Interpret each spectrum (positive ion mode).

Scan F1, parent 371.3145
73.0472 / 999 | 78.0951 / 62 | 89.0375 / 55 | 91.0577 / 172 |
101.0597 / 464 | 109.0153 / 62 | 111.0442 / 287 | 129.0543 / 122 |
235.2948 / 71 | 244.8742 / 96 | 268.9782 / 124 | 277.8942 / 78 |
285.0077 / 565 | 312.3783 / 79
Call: Reads as siloxane background ion. Confidence 0.95. Observed at 16 s.

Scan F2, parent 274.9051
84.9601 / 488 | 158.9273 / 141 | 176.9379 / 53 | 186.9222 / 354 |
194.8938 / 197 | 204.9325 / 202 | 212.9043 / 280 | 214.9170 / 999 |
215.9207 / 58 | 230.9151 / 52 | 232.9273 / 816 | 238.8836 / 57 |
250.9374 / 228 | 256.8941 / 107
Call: Reads as inorganic or metal-containing ion. Confidence 0.65. Observed at 69 s.

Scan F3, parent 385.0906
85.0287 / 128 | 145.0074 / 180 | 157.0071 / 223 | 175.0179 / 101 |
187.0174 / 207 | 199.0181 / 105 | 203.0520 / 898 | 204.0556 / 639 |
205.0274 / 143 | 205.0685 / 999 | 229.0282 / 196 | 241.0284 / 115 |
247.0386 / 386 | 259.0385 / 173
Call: Neutral losses: C6H12O6 to 205.0274. Small ions: 85.0287 C4H5O2+. Observed at 90 s.

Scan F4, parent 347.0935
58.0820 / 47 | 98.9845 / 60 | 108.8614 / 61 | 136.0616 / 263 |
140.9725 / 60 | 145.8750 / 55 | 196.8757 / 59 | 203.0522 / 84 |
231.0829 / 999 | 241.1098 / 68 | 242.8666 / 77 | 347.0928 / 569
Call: Tentative composition C12H20NaO10+. Another ion of the same compound would help confirm this. Confidence 0.84. Observed at 112 s.
Annotated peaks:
- 347.0928 = C12H20NaO10+ precursor
- 231.0829 = C8H16NaO6+
- 203.0522 = C6H12NaO6+

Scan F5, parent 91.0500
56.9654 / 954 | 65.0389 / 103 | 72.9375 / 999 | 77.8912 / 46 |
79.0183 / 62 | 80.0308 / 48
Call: No confident match or formula. Observed at 215 s.

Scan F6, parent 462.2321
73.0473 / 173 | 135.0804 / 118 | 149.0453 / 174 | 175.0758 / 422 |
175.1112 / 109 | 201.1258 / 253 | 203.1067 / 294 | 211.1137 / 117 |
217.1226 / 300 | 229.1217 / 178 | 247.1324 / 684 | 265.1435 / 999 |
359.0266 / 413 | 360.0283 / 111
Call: Likely formula C21H32O10 ([M+NH4]+, ion C21H36NO10+). Confidence 0.87. Observed at 227 s.
Candidates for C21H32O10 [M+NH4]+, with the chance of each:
- dihydrophaseic acid 4-O-glucoside, CC(C=CC1(O)C2(C)COC1(C)CC(OC1OC(CO)C(O)C(O)C1O)C2)=CC(=O)O, p=0.43
- none of these, p=0.57
Annotated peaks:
- 265.1435 = C15H21O4+
- 247.1324 = C15H19O3+
- 229.1217 = C15H17O2+
- 217.1226 = C14H17O2+
- 203.1067 = C13H15O2+
- 175.1112 = C12H15O+
- 175.0758 = C11H11O2+
- 135.0804 = C9H11O+

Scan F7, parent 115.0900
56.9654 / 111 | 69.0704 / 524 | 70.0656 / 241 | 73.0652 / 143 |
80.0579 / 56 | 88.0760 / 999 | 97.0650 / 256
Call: Unknown. Observed at 281 s.

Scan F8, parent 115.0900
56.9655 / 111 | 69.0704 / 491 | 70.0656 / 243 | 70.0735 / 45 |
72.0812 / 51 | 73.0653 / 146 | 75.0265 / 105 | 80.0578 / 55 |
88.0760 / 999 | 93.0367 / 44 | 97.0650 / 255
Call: No confident match or formula. Observed at 417 s.

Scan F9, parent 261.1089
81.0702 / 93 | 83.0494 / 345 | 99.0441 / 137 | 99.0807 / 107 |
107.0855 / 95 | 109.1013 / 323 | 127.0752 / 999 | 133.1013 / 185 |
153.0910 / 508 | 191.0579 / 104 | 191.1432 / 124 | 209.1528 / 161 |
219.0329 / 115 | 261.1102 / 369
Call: Small ions: 133.1013 C10H13+, 109.1013 C8H13+, 107.0855 C8H11+, 99.0807 C6H11O+, 83.0494 C5H7O+, 81.0702 C6H9+. Observed at 433 s.

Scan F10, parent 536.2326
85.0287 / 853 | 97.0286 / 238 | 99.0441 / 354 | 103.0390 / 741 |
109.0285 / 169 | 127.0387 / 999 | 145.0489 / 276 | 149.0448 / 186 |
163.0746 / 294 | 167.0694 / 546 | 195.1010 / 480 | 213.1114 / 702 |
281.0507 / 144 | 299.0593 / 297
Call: Small ions: 109.0285 C6H5O2+, 103.0390 C4H7O3+, 97.0286 C5H5O2+, 85.0287 C4H5O2+. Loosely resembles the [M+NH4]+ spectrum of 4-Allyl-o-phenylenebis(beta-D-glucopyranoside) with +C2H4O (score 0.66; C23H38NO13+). Observed at 439 s.

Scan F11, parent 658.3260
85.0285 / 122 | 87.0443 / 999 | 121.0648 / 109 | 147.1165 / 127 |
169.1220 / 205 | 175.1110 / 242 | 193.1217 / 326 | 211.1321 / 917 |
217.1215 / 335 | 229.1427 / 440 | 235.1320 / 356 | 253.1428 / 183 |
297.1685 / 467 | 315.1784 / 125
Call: Small ions: 147.1165 C11H15+, 87.0443 C4H7O2+, 85.0285 C4H5O2+. Candidate ion formulas, none certain: C28H52NO16+ (score 0.18, explains 100%). Observed at 449 s.

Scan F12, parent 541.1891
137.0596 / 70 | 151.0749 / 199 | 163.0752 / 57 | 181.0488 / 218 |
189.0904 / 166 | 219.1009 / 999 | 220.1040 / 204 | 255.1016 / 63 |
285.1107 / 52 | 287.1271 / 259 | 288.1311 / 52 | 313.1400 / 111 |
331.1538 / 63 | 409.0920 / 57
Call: Tentative composition C23H34NaO13+. Another ion of the same compound would help confirm this. Confidence 0.53. Observed at 452 s.
Annotated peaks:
- 331.1538 = C19H23O5+
- 313.1400 = C17H22NaO4+
- 287.1271 = C17H19O4+
- 255.1016 = C16H15O3+
- 219.1009 = C13H15O3+
- 189.0904 = C12H13O2+
- 181.0488 = C9H9O4+
- 163.0752 = C10H11O2+
- 151.0749 = C9H11O2+
- 137.0596 = C8H9O2+

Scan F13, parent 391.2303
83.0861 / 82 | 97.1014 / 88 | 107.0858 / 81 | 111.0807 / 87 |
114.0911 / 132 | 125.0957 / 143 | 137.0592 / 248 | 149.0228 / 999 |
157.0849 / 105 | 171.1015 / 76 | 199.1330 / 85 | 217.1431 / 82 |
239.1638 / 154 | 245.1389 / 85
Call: Small ions: 111.0807 C7H11O+, 107.0858 C8H11+, 97.1014 C7H13+, 83.0861 C6H11+. Observed at 496 s.

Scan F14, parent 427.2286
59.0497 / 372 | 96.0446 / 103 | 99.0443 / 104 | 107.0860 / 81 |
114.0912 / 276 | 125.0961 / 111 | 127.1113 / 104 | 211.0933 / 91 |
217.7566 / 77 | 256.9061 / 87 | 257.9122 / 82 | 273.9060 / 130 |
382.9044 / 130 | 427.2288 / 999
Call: Tentative composition C20H36NaO8+. Observed at 502 s.
Annotated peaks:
- 427.2288 = C20H36NaO8+ precursor
- 211.0933 = C9H16NaO4+
- 127.1113 = C8H15O+
- 125.0961 = C8H13O+
- 107.0860 = C8H11+
- 99.0443 = C5H7O2+
- 59.0497 = C3H7O+

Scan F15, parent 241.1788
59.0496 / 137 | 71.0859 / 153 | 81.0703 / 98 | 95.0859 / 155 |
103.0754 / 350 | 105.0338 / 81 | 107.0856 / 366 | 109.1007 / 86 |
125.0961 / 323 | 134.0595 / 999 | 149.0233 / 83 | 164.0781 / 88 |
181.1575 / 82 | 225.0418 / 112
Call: Tentative composition C14H25O3+. Confidence 0.79. Observed at 523 s.
Candidates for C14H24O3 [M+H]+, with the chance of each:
- CCC(C)COC(=O)C1(C)CCC2(C)OC2C1, p=0.13
- CCC(C)COC(=O)C1(C)CCC2OC2(C)C1, p=0.09
- 4,4,8-trimethyl-12-oxatricyclo[5.4.1.02,5]dodecane-8,9-diol, CC1(C)CC2C3CCC(O)C(C)(O)C(CC21)O3, p=0.03
- none of these, p=0.75
Annotated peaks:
- 181.1575 = C12H21O+ (C2H4O2 lost)
- 125.0961 = C8H13O+
- 109.1007 = C8H13+
- 107.0856 = C8H11+
- 105.0338 = C7H5O+
- 103.0754 = C5H11O2+
- 95.0859 = C7H11+
- 81.0703 = C6H9+
- 71.0859 = C5H11+
- 59.0496 = C3H7O+

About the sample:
The study covers: Bacteria, Fungi
Acquired on: Q Exactive Plus
Preparation in this study: Swabs preserved in 50% ethanol; HPLC-MS/MS on Q Exactive, XBridge BEH Shield RP18 column, water/acetonitrile with 0.1% formic acid, positive mode, HCD MS2; Compound Discoverer processing.
Sample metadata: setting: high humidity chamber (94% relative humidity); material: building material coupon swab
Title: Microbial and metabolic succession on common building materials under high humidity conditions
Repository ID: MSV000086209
